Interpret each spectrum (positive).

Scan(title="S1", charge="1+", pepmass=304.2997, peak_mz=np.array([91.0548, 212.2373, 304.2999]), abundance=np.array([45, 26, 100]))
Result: [M]+ of C21H38N: Benzododecinium, CCCCCCCCCCCC[N+](C)(C)Cc1ccccc1, or an isomer much like it. Class: Benzene and substituted derivatives. Confidence 0.97. RT = 7.2 min.
Peak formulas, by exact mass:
91.0548 = C7H7+
212.2373 = C14H30N+
304.2999 = precursor
Chance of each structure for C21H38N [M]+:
Benzododecinium, CCCCCCCCCCCC[N+](C)(C)Cc1ccccc1 97%
other 3%

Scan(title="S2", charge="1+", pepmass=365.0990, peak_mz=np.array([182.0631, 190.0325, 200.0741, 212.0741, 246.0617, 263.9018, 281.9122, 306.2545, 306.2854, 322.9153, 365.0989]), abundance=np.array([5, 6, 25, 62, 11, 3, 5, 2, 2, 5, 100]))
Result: Tentative composition C17H21N2O3S2+. Confidence 0.80. RT = 7.3 min.
Peak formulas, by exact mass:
182.0631 = C9H12NOS+
190.0325 = C10H8NOS+
200.0741 = C9H14NO2S+
212.0741 = C10H14NO2S+
246.0617 = C10H16NO2S2+
365.0989 = precursor

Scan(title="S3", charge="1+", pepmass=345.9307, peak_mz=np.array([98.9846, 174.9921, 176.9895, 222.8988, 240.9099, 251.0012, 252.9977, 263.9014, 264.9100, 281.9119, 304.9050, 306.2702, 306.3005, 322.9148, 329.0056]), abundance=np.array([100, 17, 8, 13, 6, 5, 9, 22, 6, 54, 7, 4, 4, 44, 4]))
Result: Reads as inorganic or metal-containing ion. Confidence 0.80. RT = 7.5 min

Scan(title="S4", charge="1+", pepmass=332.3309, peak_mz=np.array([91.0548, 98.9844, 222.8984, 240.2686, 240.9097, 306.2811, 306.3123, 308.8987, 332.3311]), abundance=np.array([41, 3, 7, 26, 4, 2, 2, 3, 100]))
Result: [M]+ of C23H42N; a weak lead is Benzyl-dimethyl-tetradecylammonium, CCCCCCCCCCCCCC[N+](C)(C)Cc1ccccc1 or something close to it. This scan alone may not settle the call. Confidence 0.58. RT = 7.5 min.
Peak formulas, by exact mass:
91.0548 = C7H7+
240.2686 = C16H34N+
332.3311 = precursor
Chance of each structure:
Benzyl-dimethyl-tetradecylammonium, CCCCCCCCCCCCCC[N+](C)(C)Cc1ccccc1 as [M]+ 58%
Piptamine(antibiotic), CCCCCCCCCCCCCCCN(C)Cc1ccccc1 as [M+H]+ 5%
N-benzylhexadecan-1-amine, CCCCCCCCCCCCCCCCNCc1ccccc1 as [M+H]+ 3%
other 34%

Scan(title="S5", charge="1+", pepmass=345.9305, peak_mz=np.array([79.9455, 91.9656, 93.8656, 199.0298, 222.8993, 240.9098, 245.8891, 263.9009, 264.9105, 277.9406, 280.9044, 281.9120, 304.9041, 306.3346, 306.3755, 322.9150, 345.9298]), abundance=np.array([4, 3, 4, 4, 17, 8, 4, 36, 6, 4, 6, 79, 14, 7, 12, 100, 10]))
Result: Reads as inorganic or metal-containing ion. Confidence 0.80. RT = 8.8 min

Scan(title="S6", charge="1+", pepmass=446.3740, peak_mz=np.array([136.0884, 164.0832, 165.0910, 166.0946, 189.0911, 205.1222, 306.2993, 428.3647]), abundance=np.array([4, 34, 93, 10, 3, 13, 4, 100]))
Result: Tentative composition C29H49O3+. What was isolated is the M+1 isotope of that ion. Confidence 0.72. RT = 9.3 min

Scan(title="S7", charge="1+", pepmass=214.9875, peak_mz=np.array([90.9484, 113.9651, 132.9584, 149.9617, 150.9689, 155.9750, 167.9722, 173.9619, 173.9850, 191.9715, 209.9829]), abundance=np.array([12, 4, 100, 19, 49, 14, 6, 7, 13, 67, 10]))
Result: Reads as inorganic or metal-containing ion. Confidence 0.80. RT = 10.5 min

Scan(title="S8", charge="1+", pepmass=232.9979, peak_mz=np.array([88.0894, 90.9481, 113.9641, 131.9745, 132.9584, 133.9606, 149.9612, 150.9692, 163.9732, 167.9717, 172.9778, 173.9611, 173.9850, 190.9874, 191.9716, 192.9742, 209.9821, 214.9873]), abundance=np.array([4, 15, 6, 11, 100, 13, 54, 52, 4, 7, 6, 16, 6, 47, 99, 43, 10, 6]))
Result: Reads as inorganic or metal-containing ion. Confidence 0.80. RT = 11.1 min

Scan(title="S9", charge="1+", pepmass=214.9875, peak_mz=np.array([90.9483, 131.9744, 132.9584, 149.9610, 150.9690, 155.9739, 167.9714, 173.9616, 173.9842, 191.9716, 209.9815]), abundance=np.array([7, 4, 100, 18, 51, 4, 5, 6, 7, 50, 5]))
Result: Reads as inorganic or metal-containing ion. Confidence 0.80. RT = 11.2 min

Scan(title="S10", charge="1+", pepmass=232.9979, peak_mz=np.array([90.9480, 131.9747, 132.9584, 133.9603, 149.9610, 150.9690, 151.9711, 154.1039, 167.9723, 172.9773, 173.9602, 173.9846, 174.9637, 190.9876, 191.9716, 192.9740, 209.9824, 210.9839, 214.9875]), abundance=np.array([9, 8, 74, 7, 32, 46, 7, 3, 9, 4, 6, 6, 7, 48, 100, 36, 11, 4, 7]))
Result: Reads as inorganic or metal-containing ion. Confidence 0.80. RT = 11.6 min

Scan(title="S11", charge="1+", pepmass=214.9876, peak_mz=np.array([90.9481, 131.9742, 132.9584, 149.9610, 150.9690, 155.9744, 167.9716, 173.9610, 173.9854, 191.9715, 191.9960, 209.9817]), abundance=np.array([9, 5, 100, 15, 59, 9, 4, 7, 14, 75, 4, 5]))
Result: Reads as inorganic or metal-containing ion. Confidence 0.80. RT = 11.8 min

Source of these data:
Species: Mus musculus
MS platform: Q Exactive
Method: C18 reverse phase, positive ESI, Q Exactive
Material: feces
Extract: methanol-water (4:1)
Health: healthy
Study: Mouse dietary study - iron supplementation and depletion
Tags: Dietary study, iron, metals
